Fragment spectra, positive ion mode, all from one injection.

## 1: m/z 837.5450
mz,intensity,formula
95.0850,8,C7H11+
109.1006,4,
123.1182,6,
184.0746,23,
239.2366,6,C16H31O+
313.2746,5,C19H37O3+
341.3048,5,C21H41O3+
575.5036,100,C37H67O4+
576.5056,39,
577.5168,87,C37H69O4+
578.5240,32,
579.5258,7,
651.5337,18,C36H76O7P+
652.5374,8,
653.5447,7,C36H78O7P+
Ion formula probably C43H82O13P+. (p = 0.54). Eluted at 8.4 min.

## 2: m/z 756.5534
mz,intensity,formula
125.0001,3,
146.9823,20,
184.0736,100,C5H15NO4P+
185.0762,6,
549.4866,7,C35H65O4+
571.4712,13,C37H63O4+
572.4706,5,C36H62NO4+
577.5173,3,
613.5547,4,C41H73O3+
695.4645,12,
696.4653,5,
754.5365,19,
756.5528,6,C42H79NO8P+ (precursor)
C42H79NO8P+; most likely C42H78NO8P as [M+H]+. No structure assigned. (p = 0.86). Eluted at 8.1 min.

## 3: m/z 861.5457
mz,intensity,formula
184.0743,3,
263.2384,5,C18H31O+
265.2525,5,C18H33O+
283.0193,26,
284.0211,4,
339.2916,3,
576.5082,4,
601.5180,100,C39H69O4+
602.5212,44,
603.5276,8,
746.5059,5,
858.5156,6,
859.5232,4,
C45H82O13P+; most likely C45H81O13P as [M+H]+. No structure assigned. (p = 0.84). Eluted at 7.7 min.

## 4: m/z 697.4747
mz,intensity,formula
95.0850,12,C7H11+
109.1012,12,C8H13+
120.9666,30,
121.1007,7,C9H13+
123.1196,7,
135.1166,9,C10H15+
151.1506,9,
155.0122,7,
239.2386,8,C16H31O+
247.2421,7,C18H31+
265.2506,14,C16H34NaO+
339.2887,18,
364.2642,6,
415.2288,5,
433.2324,6,
441.2396,8,C21H39NaO6P+
577.5194,98,C35H70NaO4+
578.5239,31,
579.5308,12,
580.5262,5,
597.4857,5,
599.5015,100,C37H68NaO4+ (H3PO4 lost)
600.5055,35,
601.5157,10,C37H70NaO4+ (HO4P lost)
603.5344,91,
604.5383,38,
653.4518,7,
697.4813,45,C37H71NaO8P+ (precursor)
Ion formula probably C37H71NaO8P+. (p = 0.59). Eluted at 10.3 min.

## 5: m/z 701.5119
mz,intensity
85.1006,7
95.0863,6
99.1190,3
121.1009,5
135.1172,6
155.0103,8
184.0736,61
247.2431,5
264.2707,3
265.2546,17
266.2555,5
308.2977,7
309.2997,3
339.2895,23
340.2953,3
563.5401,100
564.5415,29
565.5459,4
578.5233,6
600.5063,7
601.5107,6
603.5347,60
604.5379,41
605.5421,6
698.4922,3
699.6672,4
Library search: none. No confident formula. Precursor loses H3PO4 to 603.5347. Fragments with one fitting formula: 135.1172 C10H15+, 121.1009 C9H13+, 95.0863 C7H11+, 85.1006 C6H13+. Eluted at 9.6 min.

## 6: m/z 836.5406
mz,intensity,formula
85.1009,4,C6H13+
95.0874,4,
97.1020,3,
109.1013,5,C8H13+
121.1019,3,
135.1151,4,
137.1325,3,
146.9815,5,
184.0742,33,C5H15NO4P+
207.9975,5,
237.2231,3,
239.2385,5,C16H31O+
263.2385,4,C18H31O+
265.2535,4,
267.2684,4,
283.0182,6,
575.5031,80,C37H67O4+
576.5072,30,
577.5178,100,C37H69O4+
578.5231,32,
579.5243,7,
651.5356,22,
652.5367,9,
653.5467,12,
654.5499,5,
655.5700,3,
721.4703,3,
780.5555,6,C44H79NO8P+ (C2O2 lost)
C46H79NO10P+; most likely C46H78NO10P as [M+H]+. No structure assigned. Class: Glycerophospholipids. (p = 0.79). Eluted at 8.8 min.

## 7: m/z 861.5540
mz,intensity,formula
95.0848,4,C7H11+
109.1023,4,C8H13+
121.1008,3,
123.1174,4,
135.1166,5,C10H15+
137.1352,3,
184.0724,3,
263.2390,6,C18H31O+
265.2551,6,
283.0200,49,C8H12O9P+
284.0220,5,
339.2914,5,C21H39O3+
575.5002,7,C37H67O4+
576.5068,6,
601.5194,100,C39H69O4+
602.5233,61,
603.5251,11,
857.5252,4,
858.5195,9,
859.5217,3,
C45H82O13P+; most likely C45H81O13P as [M+H]+. No structure assigned. (p = 0.83). Eluted at 7.2 min.

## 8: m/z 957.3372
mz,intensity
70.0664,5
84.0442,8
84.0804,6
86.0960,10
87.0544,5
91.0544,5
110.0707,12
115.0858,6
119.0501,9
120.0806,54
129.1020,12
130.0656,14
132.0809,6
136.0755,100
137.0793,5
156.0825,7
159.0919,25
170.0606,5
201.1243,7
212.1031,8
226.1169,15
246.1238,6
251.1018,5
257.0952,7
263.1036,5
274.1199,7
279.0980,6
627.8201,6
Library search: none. No confident formula. Fragments with one fitting formula: 132.0809 C9H10N+, 130.0656 C9H8N+, 120.0806 C8H10N+, 115.0858 C5H11N2O+, 87.0544 C3H7N2O+, 86.0960 C5H12N+, 84.0804 C5H10N+, 84.0442 C4H6NO+. Possible markers: 120.0806 (phenylalanine immonium). Eluted at 5.5 min.

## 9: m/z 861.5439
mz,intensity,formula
95.0864,4,C7H11+
123.1169,3,
135.1171,4,C10H15+
184.0741,15,C9H12O4+•
207.9981,5,
263.2371,5,C18H31O+
265.2535,7,C18H33O+
283.0197,100,C8H12O9P+
284.0263,9,
285.0263,5,
339.2920,6,C21H39O3+
575.5051,4,
577.5208,11,C37H69O4+
578.5237,3,
601.5199,100,C39H69O4+
602.5236,44,
603.5323,18,C39H71O4+
604.5415,7,
746.5064,4,
857.5109,4,
858.5274,8,
859.5303,19,
C45H82O13P+; most likely C45H81O13P as [M+H]+. No structure assigned. (p = 0.82). Eluted at 8.6 min.

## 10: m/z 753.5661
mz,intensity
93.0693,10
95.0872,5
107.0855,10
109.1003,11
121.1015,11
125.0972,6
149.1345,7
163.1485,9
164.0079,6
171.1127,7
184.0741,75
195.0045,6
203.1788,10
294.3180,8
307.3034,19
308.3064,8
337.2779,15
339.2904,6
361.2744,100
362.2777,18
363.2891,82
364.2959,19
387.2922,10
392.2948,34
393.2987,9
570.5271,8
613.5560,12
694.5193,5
Ion formula probably C43H79NO7P+. The selected precursor is its M+1 isotope peak. (p = 0.88). Eluted at 10.3 min.

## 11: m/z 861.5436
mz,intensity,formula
123.1174,4,C9H15+
263.2363,3,
265.2527,6,C18H33O+
283.0200,44,C8H12O9P+
284.0231,5,
339.2912,4,C21H39O3+
575.5038,5,C37H67O4+
576.5050,5,
601.5190,100,C39H69O4+
602.5234,44,
603.5239,10,
604.5312,4,
857.5115,3,
858.5153,11,
859.5270,4,
C45H82O13P+; most likely C45H81O13P as [M+H]+. No structure assigned. (p = 0.84). Eluted at 7.2 min.

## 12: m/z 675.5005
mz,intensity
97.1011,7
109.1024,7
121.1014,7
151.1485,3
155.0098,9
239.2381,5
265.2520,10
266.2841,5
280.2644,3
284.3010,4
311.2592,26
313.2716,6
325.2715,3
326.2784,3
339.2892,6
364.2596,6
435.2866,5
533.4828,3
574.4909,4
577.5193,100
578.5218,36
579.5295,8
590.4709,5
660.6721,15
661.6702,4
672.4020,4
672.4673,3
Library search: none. No confident formula. Fragments with one fitting formula: 121.1014 C9H13+, 109.1024 C8H13+, 97.1011 C7H13+. Eluted at 10.1 min.

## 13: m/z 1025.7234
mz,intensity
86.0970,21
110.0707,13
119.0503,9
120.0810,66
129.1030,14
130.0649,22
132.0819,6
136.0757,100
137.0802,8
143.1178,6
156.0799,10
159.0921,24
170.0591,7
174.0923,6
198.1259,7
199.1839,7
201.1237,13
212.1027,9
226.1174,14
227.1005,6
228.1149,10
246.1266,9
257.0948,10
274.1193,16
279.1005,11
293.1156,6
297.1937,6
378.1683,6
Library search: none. No confident formula. Fragments with one fitting formula: 132.0819 C9H10N+, 130.0649 C9H8N+, 129.1030 C6H13N2O+, 120.0810 C8H10N+, 86.0970 C5H12N+. Possible markers: 130.0649 (indole methylene), 120.0810 (phenylalanine immonium), 86.0970 (leucine or isoleucine immonium). Eluted at 5.6 min.

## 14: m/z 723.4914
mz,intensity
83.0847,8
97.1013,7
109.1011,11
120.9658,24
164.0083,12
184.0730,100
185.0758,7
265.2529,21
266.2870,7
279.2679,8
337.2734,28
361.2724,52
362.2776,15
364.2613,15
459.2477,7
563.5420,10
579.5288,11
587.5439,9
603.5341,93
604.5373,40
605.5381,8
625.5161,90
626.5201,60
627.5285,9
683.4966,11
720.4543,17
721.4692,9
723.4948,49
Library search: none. No confident formula. Precursor loses H3PO4 to 625.5161. Fragments with one fitting formula: 109.1011 C8H13+, 97.1013 C7H13+, 83.0847 C6H11+. Eluted at 9.9 min.

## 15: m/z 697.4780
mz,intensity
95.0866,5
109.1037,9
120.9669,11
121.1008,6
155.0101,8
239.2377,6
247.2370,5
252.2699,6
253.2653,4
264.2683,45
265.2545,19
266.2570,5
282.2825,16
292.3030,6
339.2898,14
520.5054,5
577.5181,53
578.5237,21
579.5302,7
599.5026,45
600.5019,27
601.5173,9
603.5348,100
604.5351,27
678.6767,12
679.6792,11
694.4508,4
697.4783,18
Ion formula probably C37H71NaO8P+. Some main peaks are unassigned, so the spectrum may be mixed. Eluted at 9.8 min.

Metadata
Species: Homo sapiens
MS platform: maXis
Time: time point 5
Material: saliva
Extract: methanol
Method: Vials
Project: SEED - Saliva Metabolomics
Accession: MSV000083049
